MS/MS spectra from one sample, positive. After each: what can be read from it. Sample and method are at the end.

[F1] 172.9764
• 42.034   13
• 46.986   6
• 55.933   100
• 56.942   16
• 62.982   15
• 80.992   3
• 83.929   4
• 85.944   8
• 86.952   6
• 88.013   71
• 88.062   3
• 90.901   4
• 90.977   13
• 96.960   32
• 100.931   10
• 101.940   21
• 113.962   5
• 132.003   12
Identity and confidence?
Likely inorganic or metal-containing ion. (p = 0.80). It comes off at 14 s.

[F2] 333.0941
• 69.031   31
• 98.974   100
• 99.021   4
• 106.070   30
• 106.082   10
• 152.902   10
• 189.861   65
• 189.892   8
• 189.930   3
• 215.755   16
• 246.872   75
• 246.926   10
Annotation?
Best ion formula, uncertain: C12H22KO8+. Another ion of the same compound would help confirm this. Some main peaks are unassigned, so the spectrum may be mixed. It comes off at 58 s.

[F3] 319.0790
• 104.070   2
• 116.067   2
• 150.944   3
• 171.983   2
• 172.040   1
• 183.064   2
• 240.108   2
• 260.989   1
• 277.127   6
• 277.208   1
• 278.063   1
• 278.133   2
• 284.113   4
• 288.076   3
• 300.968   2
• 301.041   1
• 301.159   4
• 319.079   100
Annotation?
Best ion formula, uncertain: C11H20KO8+. Another ion of the same compound would help confirm this. It comes off at 39 s.

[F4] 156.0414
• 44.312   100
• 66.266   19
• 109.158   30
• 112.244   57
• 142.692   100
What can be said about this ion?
Best ion formula, uncertain: C3H11NO4P+. This scan alone may not settle the call. Some main peaks are unassigned, so the spectrum may be mixed. It comes off at 26 s.

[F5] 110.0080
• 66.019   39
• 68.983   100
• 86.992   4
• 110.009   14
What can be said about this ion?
Best ion formula, uncertain: CH4NO5+. This scan alone may not settle the call. Some main peaks are unassigned, so the spectrum may be mixed. It comes off at 25 s.

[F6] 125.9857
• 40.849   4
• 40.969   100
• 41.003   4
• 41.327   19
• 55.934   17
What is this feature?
Likely inorganic or metal-containing ion. (p = 0.80). It comes off at 68 s.

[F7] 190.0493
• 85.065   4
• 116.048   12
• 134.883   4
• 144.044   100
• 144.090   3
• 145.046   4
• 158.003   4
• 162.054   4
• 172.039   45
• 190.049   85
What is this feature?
[M+H]+ of C10H7NO3, probably Kynurenic acid, O=C(O)c1cc(=O)c2ccccc2[nH]1. (p = 0.77). It comes off at 64 s.
Ranked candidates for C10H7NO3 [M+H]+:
- Kynurenic acid, O=C(O)c1cc(=O)c2ccccc2[nH]1: 77%
- 8-hydroxy-2-quinolinecarboxylic acid, O=C(O)c1ccc2cccc(O)c2n1: 4%
- something else: 19%
Peak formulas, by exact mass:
- 116.048 C8H6N+
- 144.044 C9H6NO+
- 172.039 C10H6NO2+
- 190.049 C10H8NO3+ precursor

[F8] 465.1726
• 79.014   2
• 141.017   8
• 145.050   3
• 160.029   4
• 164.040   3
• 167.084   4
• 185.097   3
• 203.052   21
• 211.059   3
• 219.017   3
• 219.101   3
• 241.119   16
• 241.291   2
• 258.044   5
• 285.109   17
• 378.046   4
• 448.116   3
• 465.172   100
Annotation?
Best ion formula, uncertain: C21H30NaO10+. (p = 0.81). It comes off at 53 s.
Peak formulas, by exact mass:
- 79.014 C3H4NaO+
- 141.017 C6H5O4+
- 145.050 C6H9O4+
- 167.084 C13H11+
- 185.097 C13H13O+
- 203.052 C6H12NaO6+
- 211.059 C10H11O5+
- 219.101 C13H15O3+
- 241.119 C14H18NaO2+
- 285.109 C15H18NaO4+
- 465.172 C21H30NaO10+ precursor

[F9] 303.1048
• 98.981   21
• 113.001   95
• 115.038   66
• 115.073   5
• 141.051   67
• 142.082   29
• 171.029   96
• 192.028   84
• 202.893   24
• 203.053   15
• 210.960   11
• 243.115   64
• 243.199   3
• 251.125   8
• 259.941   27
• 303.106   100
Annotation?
Best ion formula, uncertain: C11H20NaO8+. This scan alone may not settle the call. It comes off at 40 s.

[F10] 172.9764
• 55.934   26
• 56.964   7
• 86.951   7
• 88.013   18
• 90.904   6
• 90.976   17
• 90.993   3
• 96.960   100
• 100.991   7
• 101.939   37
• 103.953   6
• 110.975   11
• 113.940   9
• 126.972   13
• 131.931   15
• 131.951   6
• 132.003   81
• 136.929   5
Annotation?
Likely inorganic or metal-containing ion. (p = 0.80). It comes off at 62 s.

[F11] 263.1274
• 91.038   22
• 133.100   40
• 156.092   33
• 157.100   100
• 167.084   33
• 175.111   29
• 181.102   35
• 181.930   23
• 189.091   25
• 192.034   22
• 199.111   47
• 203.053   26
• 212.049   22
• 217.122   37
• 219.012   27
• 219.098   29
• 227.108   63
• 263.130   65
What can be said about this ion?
Neutral losses: CH2O2 to 217.122, CH2O2 + H2O to 199.111. By mass alone: 133.100 C10H13+, 91.038 C3H7O3+. It comes off at 63 s.

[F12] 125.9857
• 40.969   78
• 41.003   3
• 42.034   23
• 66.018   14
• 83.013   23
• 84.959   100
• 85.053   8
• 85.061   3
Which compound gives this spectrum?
Likely inorganic or metal-containing ion. This scan alone may not settle the call. (p = 0.58). It comes off at 43 s.

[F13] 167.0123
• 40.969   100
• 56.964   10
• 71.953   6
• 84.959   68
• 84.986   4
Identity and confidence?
Likely inorganic or metal-containing ion. (p = 0.80). It comes off at 12 s.

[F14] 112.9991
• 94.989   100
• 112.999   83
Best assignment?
Best ion formula, uncertain: CH6O4P+. (p = 0.54). It comes off at 35 s.
Ranked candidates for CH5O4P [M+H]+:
- Methyl dihydrogen phosphate, COP(=O)(O)O: 41%
- something else: 59%
Peak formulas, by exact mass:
- 94.989 CH4O3P+
- 112.999 CH6O4P+ precursor

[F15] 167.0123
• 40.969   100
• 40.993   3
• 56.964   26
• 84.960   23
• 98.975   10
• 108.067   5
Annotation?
Likely inorganic or metal-containing ion. (p = 0.80). It comes off at 57 s.

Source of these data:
Sample origin: Thapsia garganica
Preparation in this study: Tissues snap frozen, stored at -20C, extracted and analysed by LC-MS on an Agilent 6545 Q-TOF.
Data set: Thapsia Chemical Defense
